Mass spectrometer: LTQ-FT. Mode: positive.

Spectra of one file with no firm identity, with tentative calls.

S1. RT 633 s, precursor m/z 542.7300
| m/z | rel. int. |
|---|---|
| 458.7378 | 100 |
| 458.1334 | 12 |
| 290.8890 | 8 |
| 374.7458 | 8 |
Reads as inorganic or metal-containing ion. Confidence 0.65.

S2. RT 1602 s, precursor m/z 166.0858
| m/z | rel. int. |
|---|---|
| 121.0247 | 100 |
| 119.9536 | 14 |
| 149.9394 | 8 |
Tentative composition C9H12NO2+. Much of the strong signal is not assigned to this ion.

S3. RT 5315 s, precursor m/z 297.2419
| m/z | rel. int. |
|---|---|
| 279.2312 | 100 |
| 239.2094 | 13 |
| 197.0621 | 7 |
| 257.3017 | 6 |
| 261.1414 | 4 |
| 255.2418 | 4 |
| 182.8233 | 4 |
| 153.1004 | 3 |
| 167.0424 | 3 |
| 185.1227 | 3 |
Tentative composition C18H33O3+. Confidence 0.76.
Annotated peaks: 279.2312 C18H31O2+ (H2O lost)

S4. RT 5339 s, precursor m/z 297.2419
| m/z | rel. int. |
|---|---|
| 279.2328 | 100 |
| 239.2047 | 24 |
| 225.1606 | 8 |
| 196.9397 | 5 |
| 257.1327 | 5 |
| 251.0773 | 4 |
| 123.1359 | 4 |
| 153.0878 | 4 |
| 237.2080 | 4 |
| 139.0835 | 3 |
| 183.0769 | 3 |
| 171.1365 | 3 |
Tentative composition C18H33O3+. Confidence 0.86.
Annotated peaks: 279.2328 C18H31O2+ (H2O lost)
